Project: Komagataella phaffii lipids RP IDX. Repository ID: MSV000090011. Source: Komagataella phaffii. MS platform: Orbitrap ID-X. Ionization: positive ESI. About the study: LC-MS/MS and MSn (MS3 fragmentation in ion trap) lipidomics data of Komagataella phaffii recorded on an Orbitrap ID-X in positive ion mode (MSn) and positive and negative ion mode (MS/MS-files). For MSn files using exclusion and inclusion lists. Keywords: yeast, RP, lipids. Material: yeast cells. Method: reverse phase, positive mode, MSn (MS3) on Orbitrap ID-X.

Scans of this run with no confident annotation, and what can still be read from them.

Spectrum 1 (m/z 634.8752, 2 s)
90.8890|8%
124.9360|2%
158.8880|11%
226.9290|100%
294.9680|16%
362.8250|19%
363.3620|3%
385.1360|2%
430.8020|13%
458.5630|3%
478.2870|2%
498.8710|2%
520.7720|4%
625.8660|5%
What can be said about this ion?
Reads as inorganic or metal-containing ion.

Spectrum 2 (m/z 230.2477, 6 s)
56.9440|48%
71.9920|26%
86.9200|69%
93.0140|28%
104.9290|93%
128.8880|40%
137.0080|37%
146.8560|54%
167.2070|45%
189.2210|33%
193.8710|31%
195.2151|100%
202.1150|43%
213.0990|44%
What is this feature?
Best ion formula, uncertain: C14H32NO+.

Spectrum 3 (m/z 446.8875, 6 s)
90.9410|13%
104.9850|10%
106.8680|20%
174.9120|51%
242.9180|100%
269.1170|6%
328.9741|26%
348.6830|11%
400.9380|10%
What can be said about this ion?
Reads as inorganic or metal-containing ion.

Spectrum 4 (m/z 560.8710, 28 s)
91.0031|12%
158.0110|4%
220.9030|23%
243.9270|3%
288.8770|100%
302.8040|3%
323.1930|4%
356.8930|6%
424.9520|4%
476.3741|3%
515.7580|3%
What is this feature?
Reads as inorganic or metal-containing ion.

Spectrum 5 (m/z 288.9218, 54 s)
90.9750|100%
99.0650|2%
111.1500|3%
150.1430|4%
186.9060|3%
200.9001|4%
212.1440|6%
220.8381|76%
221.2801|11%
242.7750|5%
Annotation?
Reads as inorganic or metal-containing ion.

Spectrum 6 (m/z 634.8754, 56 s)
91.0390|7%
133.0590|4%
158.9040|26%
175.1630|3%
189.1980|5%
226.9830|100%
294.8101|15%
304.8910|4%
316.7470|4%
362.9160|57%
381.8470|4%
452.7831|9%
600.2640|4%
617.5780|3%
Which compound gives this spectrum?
Reads as inorganic or metal-containing ion.

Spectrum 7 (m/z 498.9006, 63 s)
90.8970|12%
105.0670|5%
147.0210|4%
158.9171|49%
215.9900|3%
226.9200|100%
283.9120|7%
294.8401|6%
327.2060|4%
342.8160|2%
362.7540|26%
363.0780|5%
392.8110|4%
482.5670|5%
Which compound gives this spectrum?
Reads as inorganic or metal-containing ion.

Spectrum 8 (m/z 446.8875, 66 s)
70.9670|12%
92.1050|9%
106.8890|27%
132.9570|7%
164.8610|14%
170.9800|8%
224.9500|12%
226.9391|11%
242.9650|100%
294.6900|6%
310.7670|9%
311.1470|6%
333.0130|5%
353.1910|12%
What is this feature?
Reads as inorganic or metal-containing ion.

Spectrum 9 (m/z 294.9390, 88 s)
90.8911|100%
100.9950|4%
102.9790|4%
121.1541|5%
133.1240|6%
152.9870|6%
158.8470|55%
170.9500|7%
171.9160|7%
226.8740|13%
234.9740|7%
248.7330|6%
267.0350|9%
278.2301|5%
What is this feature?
Reads as inorganic or metal-containing ion.

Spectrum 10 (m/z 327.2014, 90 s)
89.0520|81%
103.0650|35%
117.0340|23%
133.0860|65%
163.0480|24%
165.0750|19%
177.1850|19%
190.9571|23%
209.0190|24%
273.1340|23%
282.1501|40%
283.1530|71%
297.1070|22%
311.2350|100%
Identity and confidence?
Best ion formula, uncertain: C14H31O8+. Some main peaks are unassigned, so the spectrum may be mixed.

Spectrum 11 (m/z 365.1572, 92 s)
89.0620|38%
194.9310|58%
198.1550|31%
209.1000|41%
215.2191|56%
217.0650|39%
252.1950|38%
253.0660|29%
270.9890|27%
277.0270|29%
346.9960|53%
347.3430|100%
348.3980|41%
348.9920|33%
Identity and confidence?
Best ion formula, uncertain: C14H30KO8+. This ion alone may not settle the call.

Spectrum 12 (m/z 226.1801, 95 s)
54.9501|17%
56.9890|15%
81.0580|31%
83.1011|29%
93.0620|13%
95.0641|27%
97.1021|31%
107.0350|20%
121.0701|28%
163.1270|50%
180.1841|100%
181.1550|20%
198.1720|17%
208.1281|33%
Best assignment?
Best ion formula, uncertain: C13H24NO2+. Some main peaks are unassigned, so the spectrum may be mixed.

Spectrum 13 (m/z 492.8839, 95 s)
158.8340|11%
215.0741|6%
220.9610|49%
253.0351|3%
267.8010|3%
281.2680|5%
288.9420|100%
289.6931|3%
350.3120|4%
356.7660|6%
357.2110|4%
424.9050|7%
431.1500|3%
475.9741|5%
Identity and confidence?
Reads as inorganic or metal-containing ion.

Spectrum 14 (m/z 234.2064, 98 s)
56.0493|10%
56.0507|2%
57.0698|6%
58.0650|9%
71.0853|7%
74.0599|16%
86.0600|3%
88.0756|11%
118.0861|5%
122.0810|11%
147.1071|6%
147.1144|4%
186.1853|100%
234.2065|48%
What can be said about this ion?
Tentatively N,N-bis(2-hydroxyethyl)octan-1-amine oxide, CCCCCCCC[N+]([O-])(CCO)CCO (C12H27NO3, [M+H]+). Likely class: Organonitrogen compounds.
Annotated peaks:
  234.2065: C12H28NO3+ (precursor)
  186.1853: C11H24NO+ (CH4O2 lost)
  122.0810: C4H12NO3+
  118.0861: C5H12NO2+
  88.0756: C4H10NO+
  74.0599: C3H8NO+
  71.0853: C5H11+
  58.0650: C3H8N+
  57.0698: C4H9+
  56.0493: C3H6N+
Chance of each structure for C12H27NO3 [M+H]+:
  N,N-bis(2-hydroxyethyl)octan-1-amine oxide, CCCCCCCC[N+]([O-])(CCO)CCO, p=52%
  CCCCC(CC)C[N+]([O-])(CCO)CCO (in silico), p=3%
  something else, p=45%

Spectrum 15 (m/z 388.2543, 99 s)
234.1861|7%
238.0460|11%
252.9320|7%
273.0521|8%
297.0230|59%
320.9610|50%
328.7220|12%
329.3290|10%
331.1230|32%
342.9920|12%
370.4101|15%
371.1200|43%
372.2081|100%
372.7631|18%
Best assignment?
Best ion formula, uncertain: C16H38NO9+. This scan alone may not settle the call. Some main peaks are unassigned, so the spectrum may be mixed.

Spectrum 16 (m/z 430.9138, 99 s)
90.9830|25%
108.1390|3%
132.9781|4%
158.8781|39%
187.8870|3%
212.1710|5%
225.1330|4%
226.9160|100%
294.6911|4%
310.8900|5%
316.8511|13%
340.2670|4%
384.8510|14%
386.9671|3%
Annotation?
Reads as inorganic or metal-containing ion.

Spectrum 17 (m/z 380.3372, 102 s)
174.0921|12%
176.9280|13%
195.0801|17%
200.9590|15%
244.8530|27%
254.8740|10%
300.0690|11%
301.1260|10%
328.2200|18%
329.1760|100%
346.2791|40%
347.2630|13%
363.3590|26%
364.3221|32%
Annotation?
Best ion formula, uncertain: C20H46NO5+. This ion alone may not settle the call. Some main peaks are unassigned, so the spectrum may be mixed.

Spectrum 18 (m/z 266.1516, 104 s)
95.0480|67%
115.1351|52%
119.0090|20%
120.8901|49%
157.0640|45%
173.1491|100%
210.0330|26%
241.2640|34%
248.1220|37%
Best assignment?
Best ion formula, uncertain: C13H25KNO2+. This ion alone may not settle the call.

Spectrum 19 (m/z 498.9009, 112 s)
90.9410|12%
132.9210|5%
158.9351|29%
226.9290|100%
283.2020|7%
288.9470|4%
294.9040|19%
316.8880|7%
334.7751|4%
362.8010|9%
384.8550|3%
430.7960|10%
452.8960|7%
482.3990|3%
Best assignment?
Reads as inorganic or metal-containing ion.

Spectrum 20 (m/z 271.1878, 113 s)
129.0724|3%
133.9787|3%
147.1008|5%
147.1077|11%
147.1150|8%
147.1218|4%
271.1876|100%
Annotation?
Ion formula C13H28NaO4+; adduct and structure open. This ion alone may not settle the call.

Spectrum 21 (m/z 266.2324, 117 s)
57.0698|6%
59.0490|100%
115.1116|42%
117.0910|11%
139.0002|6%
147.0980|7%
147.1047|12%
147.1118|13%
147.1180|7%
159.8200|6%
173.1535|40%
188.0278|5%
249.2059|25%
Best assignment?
[M+NH4]+ of C13H28O4; a weak lead is Tri(propylene glycol) butyl ether, CCCCOCC(C)OCC(C)OCC(C)O or something close to it. Likely class: Organooxygen compounds.
Annotated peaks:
  249.2059: C13H29O4+ (NH3 lost)
  173.1535: C10H21O2+ (C3H11NO2 lost)
  117.0910: C6H13O2+
  115.1116: C7H15O+
  59.0490: C3H7O+
  57.0698: C4H9+
Chance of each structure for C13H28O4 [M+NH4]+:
  Tri(propylene glycol) butyl ether, CCCCOCC(C)OCC(C)OCC(C)O, p=37%
  3-[3-(3-butoxypropoxy)propoxy]propan-1-ol, CCCCOCCCOCCCOCCCO, p=14%
  something else, p=49%

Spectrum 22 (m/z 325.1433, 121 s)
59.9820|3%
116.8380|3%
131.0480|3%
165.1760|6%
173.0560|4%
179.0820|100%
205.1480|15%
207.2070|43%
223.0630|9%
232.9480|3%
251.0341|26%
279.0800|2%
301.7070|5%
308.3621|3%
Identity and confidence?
Best ion formula, uncertain: C20H21O4+. This ion alone may not settle the call. Some main peaks are unassigned, so the spectrum may be mixed.

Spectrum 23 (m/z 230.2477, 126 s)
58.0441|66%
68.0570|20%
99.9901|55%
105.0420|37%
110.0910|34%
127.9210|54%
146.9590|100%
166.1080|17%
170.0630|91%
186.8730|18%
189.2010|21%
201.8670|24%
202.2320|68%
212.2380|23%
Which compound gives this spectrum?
Precursor loses H2O to 212.2380. No confident formula. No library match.

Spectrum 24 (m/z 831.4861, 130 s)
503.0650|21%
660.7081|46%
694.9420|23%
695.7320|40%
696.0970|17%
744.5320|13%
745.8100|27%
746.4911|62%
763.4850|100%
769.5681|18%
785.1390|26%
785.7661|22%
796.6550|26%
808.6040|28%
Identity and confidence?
Best ion formula, uncertain: C41H76KO14+. This ion alone may not settle the call.

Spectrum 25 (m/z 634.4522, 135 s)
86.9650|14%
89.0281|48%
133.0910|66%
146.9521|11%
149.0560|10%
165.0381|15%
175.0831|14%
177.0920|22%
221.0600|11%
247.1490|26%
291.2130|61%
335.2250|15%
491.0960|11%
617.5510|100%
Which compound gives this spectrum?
Ion formula C33H64NO10+; adduct and structure open. This scan alone may not settle the call.

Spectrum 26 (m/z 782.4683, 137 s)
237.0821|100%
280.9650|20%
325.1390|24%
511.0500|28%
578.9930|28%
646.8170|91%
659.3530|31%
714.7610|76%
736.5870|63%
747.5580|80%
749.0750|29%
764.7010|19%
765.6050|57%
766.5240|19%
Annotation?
Best ion formula, uncertain: C41H68NO13+. Some main peaks are unassigned, so the spectrum may be mixed.

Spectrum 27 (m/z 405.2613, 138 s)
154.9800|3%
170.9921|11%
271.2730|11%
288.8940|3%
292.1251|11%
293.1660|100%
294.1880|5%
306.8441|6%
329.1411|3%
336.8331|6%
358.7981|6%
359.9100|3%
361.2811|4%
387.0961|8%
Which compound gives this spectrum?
Best ion formula, uncertain: C22H38NaO5+. This ion alone may not settle the call. Some main peaks are unassigned, so the spectrum may be mixed.

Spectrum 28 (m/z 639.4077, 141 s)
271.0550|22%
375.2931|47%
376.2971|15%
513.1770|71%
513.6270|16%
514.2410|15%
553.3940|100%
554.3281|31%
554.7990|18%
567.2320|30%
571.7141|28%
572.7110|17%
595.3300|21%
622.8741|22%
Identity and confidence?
Ion formula C33H60NaO10+; adduct and structure open. This ion alone may not settle the call.

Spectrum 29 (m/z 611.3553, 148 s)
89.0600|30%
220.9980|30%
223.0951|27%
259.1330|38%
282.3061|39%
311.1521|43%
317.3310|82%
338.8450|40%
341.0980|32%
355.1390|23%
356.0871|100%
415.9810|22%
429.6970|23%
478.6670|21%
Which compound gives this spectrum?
Best ion formula, uncertain: C31H56KO9+. This ion alone may not settle the call.
